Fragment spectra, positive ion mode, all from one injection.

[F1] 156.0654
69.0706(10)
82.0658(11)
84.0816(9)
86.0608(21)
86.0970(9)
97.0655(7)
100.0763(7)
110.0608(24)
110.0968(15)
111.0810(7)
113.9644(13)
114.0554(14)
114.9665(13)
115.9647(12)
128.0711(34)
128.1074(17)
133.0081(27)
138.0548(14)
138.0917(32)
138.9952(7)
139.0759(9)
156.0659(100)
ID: Ion C7H10NO3+, likely [M+H]+ of C7H9NO3; structure open. RT = 64 s

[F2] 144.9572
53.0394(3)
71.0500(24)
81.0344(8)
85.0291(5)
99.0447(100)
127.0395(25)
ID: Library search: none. No formula scored well. RT = 65 s

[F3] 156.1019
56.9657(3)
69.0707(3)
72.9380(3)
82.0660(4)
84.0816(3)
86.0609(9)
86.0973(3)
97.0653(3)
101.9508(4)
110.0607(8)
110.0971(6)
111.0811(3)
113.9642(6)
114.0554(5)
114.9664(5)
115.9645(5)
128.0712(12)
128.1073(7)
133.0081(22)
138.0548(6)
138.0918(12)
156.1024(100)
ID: The ion is C8H14NO2+. RT = 62 s.
Peaks:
- 69.0707: C5H9+
- 82.0660: C5H8N+
- 84.0816: C5H10N+
- 86.0609: C4H8NO+
- 86.0973: C5H12N+
- 97.0653: C6H9O+
- 110.0607: C6H8NO+
- 110.0971: C7H12N+
- 111.0811: C7H11O+
- 114.0554: C5H8NO2+
- 128.0712: C6H10NO2+
- 128.1073: C7H14NO+
- 138.0918: C8H12NO+
- 156.1024: C8H14NO2+ (precursor)

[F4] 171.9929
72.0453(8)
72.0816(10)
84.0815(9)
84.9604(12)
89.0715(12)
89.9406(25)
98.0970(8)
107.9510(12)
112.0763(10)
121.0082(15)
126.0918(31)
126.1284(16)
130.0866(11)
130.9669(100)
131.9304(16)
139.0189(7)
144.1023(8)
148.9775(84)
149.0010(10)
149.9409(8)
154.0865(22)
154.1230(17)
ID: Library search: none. No formula scored well. RT = 65 s

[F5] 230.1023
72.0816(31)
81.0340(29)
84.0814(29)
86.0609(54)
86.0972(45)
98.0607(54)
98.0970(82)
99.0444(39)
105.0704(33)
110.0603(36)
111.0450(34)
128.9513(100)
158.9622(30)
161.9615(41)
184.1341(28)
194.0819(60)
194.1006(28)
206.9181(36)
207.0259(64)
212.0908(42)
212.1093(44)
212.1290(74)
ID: Best ion formula, uncertain: C10H16NO5+. The call may need more than this one scan. RT = 63 s

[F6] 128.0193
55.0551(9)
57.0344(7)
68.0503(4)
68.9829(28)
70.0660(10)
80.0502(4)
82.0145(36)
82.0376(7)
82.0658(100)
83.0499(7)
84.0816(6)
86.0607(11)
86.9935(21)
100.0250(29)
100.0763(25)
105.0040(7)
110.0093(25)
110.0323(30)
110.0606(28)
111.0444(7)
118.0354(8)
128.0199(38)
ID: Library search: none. No formula scored well. Mass differences fit H2O to 110.0093, CO to 100.0250, CH2O2 to 82.0145. RT = 66 s

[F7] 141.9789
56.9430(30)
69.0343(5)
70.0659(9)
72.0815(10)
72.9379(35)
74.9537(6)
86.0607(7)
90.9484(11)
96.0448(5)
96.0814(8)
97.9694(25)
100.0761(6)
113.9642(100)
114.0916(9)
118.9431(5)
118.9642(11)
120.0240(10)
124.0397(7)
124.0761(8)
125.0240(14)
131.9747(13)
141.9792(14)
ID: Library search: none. No formula scored well. RT = 66 s

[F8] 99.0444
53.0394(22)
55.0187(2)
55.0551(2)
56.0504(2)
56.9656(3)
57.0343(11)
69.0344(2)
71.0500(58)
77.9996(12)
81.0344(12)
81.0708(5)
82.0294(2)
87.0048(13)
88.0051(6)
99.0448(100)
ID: Best ion formula, uncertain: C5H7O2+. RT = 65 s.
Peaks:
- 53.0394: C4H5+
- 55.0551: C4H7+
- 57.0343: C3H5O+
- 71.0500: C4H7O+
- 81.0344: C5H5O+
- 99.0448: C5H7O2+ (precursor)
Candidates, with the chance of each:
- 4-methylfuran-3-one, CC1=COCC1=O as [M+H]+ (6%)
- Levulinic acid, CC(=O)CCC(=O)O as [M+H-H2O]+ (4%)
- none of these (90%)

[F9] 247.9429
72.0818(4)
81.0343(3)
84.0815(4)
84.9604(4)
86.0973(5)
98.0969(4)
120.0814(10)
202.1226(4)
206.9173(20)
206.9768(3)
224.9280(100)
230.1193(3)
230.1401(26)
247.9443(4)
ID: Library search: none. No formula scored well. RT = 64 s

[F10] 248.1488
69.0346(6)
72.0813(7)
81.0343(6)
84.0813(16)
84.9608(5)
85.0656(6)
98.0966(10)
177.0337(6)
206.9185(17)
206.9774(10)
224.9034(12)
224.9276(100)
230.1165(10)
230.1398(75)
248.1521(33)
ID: Best ion formula, uncertain: C11H22NO5+. Another ion of the same compound would help confirm this. RT = 66 s

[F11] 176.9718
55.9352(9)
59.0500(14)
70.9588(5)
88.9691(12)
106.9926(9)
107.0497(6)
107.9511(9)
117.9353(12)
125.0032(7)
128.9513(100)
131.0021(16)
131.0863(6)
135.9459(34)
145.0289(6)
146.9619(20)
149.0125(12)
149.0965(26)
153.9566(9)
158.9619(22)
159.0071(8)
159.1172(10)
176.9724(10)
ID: Reads as inorganic or metal-containing ion. A better scan would help confirm this. RT = 62 s

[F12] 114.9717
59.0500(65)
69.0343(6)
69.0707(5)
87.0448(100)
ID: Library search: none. No formula scored well. RT = 61 s

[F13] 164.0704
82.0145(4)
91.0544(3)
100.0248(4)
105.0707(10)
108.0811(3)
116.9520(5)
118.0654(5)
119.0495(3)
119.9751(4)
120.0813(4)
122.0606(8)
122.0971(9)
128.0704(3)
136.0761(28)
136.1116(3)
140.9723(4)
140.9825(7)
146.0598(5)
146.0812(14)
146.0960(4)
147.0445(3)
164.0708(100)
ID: Ion C9H10NO2+, likely [M+H]+ of C9H9NO2; structure open. RT = 64 s.
Peaks:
- 91.0544: C7H7+
- 105.0707: C8H9+
- 108.0811: C7H10N+
- 118.0654: C8H8N+
- 119.0495: C8H7O+
- 120.0813: C8H10N+
- 122.0606: C7H8NO+
- 136.0761: C8H10NO+
- 146.0598: C9H8NO+
- 147.0445: C9H7O2+
- 164.0708: C9H10NO2+ (precursor)

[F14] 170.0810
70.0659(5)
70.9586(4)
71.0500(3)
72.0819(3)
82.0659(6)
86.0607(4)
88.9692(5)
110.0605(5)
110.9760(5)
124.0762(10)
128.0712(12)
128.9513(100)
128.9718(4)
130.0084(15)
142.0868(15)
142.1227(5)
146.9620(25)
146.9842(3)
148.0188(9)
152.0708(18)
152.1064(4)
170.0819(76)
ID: Best ion formula, uncertain: C8H12NO3+. RT = 64 s

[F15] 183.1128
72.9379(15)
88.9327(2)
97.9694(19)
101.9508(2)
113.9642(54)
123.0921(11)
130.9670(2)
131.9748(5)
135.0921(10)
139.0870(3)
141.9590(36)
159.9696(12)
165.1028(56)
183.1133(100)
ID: Best ion formula, uncertain: C9H15N2O2+. RT = 65 s

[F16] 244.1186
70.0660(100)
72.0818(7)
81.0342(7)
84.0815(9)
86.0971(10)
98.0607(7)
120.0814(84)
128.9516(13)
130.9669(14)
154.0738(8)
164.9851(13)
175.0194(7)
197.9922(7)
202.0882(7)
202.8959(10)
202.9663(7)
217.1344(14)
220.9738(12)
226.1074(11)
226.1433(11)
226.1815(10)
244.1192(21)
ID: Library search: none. Ranked ion formulas (unconfirmed): C11H18NO5+, score 0.49. Small ions: 120.0814 C8H10N+, 98.0607 C5H8NO+, 86.0971 C5H12N+, 84.0815 C5H10N+, 81.0342 C5H5O+, 70.0660 C4H8N+. Often a marker: 120.0814 (phenylalanine immonium), 70.0660 (proline immonium); isomers are possible. RT = 64 s

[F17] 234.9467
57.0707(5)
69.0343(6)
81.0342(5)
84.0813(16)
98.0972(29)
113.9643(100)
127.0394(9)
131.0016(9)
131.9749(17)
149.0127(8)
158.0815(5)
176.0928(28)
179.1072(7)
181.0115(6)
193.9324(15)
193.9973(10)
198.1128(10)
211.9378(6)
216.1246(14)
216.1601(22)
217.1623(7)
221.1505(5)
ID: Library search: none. No formula scored well. RT = 64 s

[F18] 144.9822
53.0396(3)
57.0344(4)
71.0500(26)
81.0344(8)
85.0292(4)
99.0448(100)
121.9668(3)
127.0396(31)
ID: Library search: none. No formula scored well. RT = 62 s

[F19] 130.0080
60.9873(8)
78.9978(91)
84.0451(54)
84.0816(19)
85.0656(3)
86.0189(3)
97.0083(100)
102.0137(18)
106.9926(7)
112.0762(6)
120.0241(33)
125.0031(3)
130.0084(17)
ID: Likely aluminium adduct ion: AlC3H5NO3+. RT = 63 s

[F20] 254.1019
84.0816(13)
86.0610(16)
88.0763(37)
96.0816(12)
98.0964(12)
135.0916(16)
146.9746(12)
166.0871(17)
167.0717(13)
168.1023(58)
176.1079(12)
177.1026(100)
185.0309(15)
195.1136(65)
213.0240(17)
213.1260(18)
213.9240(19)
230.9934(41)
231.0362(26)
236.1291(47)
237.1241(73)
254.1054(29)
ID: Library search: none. No formula scored well. Mass differences fit C3H2O3 to 168.1023. Small ions: 166.0871 C9H12NO2+, 98.0964 C6H12N+, 96.0816 C6H10N+, 88.0763 C4H10NO+, 86.0610 C4H8NO+, 84.0816 C5H10N+. RT = 60 s

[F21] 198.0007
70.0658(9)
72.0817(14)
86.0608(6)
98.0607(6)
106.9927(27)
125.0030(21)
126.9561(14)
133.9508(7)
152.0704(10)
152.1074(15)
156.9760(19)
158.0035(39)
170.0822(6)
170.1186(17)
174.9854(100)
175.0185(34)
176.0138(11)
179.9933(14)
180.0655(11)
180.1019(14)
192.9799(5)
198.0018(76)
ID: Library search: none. No formula scored well. RT = 62 s

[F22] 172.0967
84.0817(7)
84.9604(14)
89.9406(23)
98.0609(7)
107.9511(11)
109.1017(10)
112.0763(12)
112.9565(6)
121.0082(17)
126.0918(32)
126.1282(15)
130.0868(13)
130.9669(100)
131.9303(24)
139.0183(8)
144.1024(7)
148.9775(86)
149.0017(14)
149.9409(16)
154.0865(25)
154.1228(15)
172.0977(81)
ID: Ion C8H14NO3+, likely [M+H]+ of C8H13NO3; structure open. Some main peaks are unassigned, so the spectrum may be mixed. RT = 64 s

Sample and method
Source given for the study: cereal vinegar sediment (food)
Acquired on: Q Exactive HF-X
Study design: Untargeted LC-MS/MS profiling of the metabolite composition of cereal vinegar sediment, a precipitate from traditional grain vinegar. Runs are replicate extracts of the same sediment in positive mode; the hepatoprotective mouse study is not part of these runs.
Sample: material: cereal vinegar sediment; method: positive mode, HSS T3, Q Exactive HF-X; extract: 80% methanol
Study: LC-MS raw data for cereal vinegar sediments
Tags: cereal vinegar sediment, LC-MS
